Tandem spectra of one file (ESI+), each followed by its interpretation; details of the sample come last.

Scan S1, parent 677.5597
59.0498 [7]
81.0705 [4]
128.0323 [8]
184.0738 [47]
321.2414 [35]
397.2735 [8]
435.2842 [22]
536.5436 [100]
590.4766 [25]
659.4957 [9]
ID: Neutral losses: C2H8NO4P to 536.5436. Fragments with one fitting formula: 59.0498 C3H7O+. Retention time: 821 s.

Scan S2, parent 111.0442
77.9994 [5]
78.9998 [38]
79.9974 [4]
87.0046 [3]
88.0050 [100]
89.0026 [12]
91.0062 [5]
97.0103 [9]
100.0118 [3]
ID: Tentative composition C6H7O2+. The call may need more than this one scan. Much of the strong signal is not assigned to this ion. Retention time: 823 s.

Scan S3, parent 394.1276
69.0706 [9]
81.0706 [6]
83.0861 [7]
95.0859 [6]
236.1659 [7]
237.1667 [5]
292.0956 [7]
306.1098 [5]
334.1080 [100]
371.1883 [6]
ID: Neutral losses: C2H4O2 to 334.1080. Fragments with one fitting formula: 95.0859 C7H11+, 83.0861 C6H11+, 81.0706 C6H9+, 69.0706 C5H9+. Retention time: 823 s.

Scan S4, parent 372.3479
81.0706 [29] C6H9+
86.0608 [32] C4H8NO+
88.0764 [100] C4H10NO+
95.0861 [34] C7H11+
106.0869 [26] C4H12NO2+
109.1017 [25] C8H13+
132.0660 [83] C5H10NO3+
135.1172 [16] C10H15+
149.1331 [15] C11H17+
311.2959 [42] C20H39O2+ loss of C2H7NO
ID: Tentative composition C22H46NO3+. This ion alone may not settle the call. Retention time: 824 s.

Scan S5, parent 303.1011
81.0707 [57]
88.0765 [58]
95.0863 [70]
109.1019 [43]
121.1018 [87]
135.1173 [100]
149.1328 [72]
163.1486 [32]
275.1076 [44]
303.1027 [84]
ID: Formula candidates: C12H19N2O5S+ (score 0.86, explains 89%). If right, neutral C12H18N2O5S, [M+H]+. Assuming C12H19N2O5S+: fragments: 275.1076 C11H19N2O4S+, 163.1486 C12H19+, 149.1328 C11H17+, 135.1173 C10H15+, 121.1018 C9H13+, 109.1019 C8H13+, 95.0863 C7H11+, 88.0765 C4H10NO+, 81.0707 C6H9+. Neutral losses: CO to 275.1076. Retention time: 825 s.

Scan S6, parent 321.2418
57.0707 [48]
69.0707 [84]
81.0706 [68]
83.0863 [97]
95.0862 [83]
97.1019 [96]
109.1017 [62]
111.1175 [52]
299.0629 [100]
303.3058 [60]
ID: Fragments with one fitting formula: 111.1175 C8H15+, 109.1017 C8H13+, 97.1019 C7H13+, 95.0862 C7H11+, 83.0863 C6H11+, 81.0706 C6H9+, 69.0707 C5H9+, 57.0707 C4H9+. Retention time: 825 s.

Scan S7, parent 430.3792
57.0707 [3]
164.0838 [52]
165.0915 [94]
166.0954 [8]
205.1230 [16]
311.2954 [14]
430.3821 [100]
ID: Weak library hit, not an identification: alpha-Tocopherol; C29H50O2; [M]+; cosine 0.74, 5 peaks. Retention time: 826 s.

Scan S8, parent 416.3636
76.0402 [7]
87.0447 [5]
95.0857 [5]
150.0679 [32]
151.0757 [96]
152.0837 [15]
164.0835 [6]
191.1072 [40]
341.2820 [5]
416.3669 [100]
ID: Fragments with one fitting formula: 95.0857 C7H11+, 87.0447 C4H7O2+, 76.0402 C2H6NO2+. Retention time: 827 s.

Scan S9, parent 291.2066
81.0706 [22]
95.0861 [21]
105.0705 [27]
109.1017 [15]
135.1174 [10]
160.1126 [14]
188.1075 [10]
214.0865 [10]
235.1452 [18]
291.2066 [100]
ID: Formula candidates: C17H27N2O2+ (score 0.56, explains 91%). If right, neutral C17H26N2O2, [M+H]+. Assuming C17H27N2O2+: main product ions: 235.1452 C13H19N2O2+, 188.1075 C12H14NO+, 160.1126 C11H14N+, 135.1174 C10H15+, 109.1017 C8H13+, 105.0705 C8H9+, 95.0861 C7H11+, 81.0706 C6H9+. Neutral losses: C4H8 to 235.1452. Retention time: 828 s.

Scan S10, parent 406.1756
247.0873 [16] C16H11N2O+
265.0977 [82] C16H13N2O2+
275.0809 [20]
293.0933 [100] C17H13N2O3+
359.3349 [12]
360.1709 [18] C22H22N3O2+ loss of CH2O2
376.2857 [12]
387.3299 [23]
388.2849 [15]
406.1733 [31] precursor
ID: Tentative composition C23H24N3O4+. Retention time: 828 s.
Ranked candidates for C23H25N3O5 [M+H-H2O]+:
CCC(C)C(NC(=O)C(Cc1ccccc1)n1c(=O)[nH]c2ccccc2c1=O)C(=O)O 0.29
CC(C)CC(NC(=O)C(Cc1ccccc1)n1c(=O)[nH]c2ccccc2c1=O)C(=O)O 0.04
other 0.67

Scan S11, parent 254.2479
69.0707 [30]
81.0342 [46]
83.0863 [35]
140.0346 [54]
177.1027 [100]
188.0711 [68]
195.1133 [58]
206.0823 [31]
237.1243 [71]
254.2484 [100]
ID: The ion is C16H32NO+. Retention time: 828 s.

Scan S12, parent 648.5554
60.0453 [26]
81.0707 [25] C6H9+
95.0862 [29] C7H11+
109.1016 [18] C8H13+
264.2693 [70] C18H34N+
266.2849 [31] C18H36N+
284.2958 [45] C18H38NO+
299.2585 [18] C18H35O3+
357.2795 [100]
630.6213 [50]
ID: Tentative composition C40H74NO5+. Retention time: 830 s.

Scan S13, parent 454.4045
95.0862 [12] C7H11+
97.0654 [35] C6H9O+
109.0653 [36] C7H9O+
185.0116 [11]
187.0375 [13]
189.0061 [17]
282.2801 [100] C18H36NO+
313.2745 [32]
353.1629 [38]
413.3788 [51] C29H49O+ loss of C2H3N
ID: Tentative composition C31H52NO+. Retention time: 830 s.

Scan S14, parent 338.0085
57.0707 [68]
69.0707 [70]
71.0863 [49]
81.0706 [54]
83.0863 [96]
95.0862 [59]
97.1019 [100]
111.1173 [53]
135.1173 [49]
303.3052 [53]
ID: Fragments with one fitting formula: 135.1173 C10H15+, 111.1173 C8H15+, 97.1019 C7H13+, 95.0862 C7H11+, 83.0863 C6H11+, 81.0706 C6H9+, 71.0863 C5H11+, 69.0707 C5H9+, 57.0707 C4H9+. Retention time: 830 s.

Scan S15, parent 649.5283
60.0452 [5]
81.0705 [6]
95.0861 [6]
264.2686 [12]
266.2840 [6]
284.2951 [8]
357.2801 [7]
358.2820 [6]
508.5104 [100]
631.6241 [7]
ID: Formula candidates: C35H74N2O6P+ (score 0.10, explains 68%). Neutral losses: C2H8NO4P to 508.5104. Fragments with one fitting formula: 95.0861 C7H11+, 81.0705 C6H9+, 60.0452 C2H6NO+. Retention time: 831 s.

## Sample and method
Source given for the study: cereal vinegar sediment (food)
MS platform: Q Exactive HF-X
Material: cereal vinegar sediment
Extract: 80% methanol
Method: positive mode, HSS T3, Q Exactive HF-X
Data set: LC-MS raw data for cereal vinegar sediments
Tags: cereal vinegar sediment, LC-MS
